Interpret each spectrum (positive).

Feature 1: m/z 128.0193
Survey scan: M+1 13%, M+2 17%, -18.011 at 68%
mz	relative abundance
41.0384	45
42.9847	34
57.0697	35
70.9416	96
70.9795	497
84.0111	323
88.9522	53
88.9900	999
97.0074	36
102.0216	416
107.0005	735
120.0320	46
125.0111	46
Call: Reads as magnesium adduct ion (MgC3H6NO3+). A better scan would help confirm this. Confidence 0.90. RT = 53 s Collision energy 35.

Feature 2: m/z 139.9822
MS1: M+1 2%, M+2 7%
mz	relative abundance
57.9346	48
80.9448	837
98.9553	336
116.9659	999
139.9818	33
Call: Reads as inorganic or metal-containing ion. Confidence 0.80. RT = 53 s Collision energy 35.

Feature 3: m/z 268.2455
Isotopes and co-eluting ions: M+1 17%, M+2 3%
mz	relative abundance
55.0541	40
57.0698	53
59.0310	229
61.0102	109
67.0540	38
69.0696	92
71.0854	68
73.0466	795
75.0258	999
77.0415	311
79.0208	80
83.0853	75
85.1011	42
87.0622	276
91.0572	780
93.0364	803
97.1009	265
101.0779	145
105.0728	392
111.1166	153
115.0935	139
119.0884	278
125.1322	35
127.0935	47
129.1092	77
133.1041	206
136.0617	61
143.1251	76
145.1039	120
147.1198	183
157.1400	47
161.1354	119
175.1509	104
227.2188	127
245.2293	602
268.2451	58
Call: Fragments with one fitting formula: 57.0698 C4H9+. RT = 54 s Collision energy 20.

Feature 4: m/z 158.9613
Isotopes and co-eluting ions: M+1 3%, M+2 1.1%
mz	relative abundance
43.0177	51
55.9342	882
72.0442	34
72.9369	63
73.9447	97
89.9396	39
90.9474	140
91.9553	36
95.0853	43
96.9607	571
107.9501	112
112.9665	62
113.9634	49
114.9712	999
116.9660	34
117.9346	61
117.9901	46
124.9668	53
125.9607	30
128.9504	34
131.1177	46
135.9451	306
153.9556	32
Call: Reads as inorganic or metal-containing ion. Confidence 0.80. RT = 55 s Collision energy 20.

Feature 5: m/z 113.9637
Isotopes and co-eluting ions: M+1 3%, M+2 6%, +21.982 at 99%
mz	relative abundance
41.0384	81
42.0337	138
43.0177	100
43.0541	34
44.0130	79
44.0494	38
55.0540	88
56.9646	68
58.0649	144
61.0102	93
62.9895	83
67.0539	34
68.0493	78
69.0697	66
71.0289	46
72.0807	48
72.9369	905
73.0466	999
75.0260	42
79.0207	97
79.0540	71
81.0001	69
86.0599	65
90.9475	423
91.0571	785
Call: No annotation. RT = 55 s Collision energy 35.

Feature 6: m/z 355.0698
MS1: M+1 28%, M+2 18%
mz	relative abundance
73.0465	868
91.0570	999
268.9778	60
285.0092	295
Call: Reads as siloxane background ion. Confidence 0.95. RT = 56 s Collision energy 35.

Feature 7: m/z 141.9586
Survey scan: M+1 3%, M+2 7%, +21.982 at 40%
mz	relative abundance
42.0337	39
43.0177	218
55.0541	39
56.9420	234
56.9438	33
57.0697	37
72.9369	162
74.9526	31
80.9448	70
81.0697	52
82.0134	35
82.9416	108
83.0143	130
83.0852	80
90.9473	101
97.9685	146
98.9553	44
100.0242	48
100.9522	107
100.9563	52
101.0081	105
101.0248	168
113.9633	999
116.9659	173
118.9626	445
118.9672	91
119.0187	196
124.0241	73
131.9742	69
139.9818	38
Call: Reads as inorganic or metal-containing ion. A better scan would help confirm this. Confidence 0.78. RT = 57 s Collision energy 20.

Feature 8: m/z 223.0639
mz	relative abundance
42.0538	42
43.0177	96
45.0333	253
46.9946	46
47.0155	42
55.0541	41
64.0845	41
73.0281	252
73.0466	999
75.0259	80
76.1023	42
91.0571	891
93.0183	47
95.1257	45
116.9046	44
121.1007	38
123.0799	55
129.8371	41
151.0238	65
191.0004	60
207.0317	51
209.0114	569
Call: Reads as metal adduct ion. Confidence 0.91. RT = 57 s Collision energy 45.

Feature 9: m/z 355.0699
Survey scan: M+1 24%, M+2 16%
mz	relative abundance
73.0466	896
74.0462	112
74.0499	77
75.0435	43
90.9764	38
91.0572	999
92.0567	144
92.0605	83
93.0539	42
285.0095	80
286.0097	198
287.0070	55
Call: Reads as siloxane background ion. A better scan would help confirm this. Confidence 0.93. RT = 57 s Collision energy 35.

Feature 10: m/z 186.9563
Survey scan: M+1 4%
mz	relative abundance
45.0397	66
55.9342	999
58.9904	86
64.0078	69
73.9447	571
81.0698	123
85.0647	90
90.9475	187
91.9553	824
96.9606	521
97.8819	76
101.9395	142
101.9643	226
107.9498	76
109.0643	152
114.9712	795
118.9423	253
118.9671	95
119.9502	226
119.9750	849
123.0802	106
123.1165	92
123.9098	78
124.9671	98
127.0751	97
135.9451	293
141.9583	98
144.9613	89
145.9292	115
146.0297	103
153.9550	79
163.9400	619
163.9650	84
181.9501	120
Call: Reads as inorganic or metal-containing ion. Confidence 0.80. RT = 58 s Collision energy 20.

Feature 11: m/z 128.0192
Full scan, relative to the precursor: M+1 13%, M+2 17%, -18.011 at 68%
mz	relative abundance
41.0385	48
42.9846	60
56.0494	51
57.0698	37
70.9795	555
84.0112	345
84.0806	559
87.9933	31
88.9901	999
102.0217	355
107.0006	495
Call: Reads as magnesium adduct ion (MgC3H6NO3+). A better scan would help confirm this. Confidence 0.90. RT = 59 s Collision energy 35.

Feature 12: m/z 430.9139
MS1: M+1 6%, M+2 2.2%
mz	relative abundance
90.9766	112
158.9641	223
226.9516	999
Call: Reads as inorganic or metal-containing ion. Confidence 0.80. RT = 59 s Collision energy 20.

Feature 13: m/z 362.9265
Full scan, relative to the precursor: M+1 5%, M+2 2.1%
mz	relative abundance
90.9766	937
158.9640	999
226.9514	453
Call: Reads as salt cluster ion (C5H5O10Na6+). Confidence 0.94. RT = 59 s Collision energy 20.

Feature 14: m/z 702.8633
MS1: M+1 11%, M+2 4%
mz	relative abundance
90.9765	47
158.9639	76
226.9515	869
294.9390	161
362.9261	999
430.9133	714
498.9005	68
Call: Reads as salt cluster ion (C10H10O20Na11+). Confidence 0.89. RT = 59 s Collision energy 20.

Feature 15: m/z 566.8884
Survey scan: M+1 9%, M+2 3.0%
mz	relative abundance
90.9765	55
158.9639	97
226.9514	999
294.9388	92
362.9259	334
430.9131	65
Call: Reads as inorganic or metal-containing ion. Confidence 0.80. RT = 60 s Collision energy 20.

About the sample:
Source: Homo sapiens
Instrument: Thermo Orbitrap Fusion Lumos Tribrid
Study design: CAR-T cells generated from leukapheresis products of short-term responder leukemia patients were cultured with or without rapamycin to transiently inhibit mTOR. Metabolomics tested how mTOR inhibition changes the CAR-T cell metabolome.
Run details: material: CAR-T cells; health: leukemia, short-term responder to CD19 CAR T therapy; method: reversed-phase positive mode; treatment: untreated control
Data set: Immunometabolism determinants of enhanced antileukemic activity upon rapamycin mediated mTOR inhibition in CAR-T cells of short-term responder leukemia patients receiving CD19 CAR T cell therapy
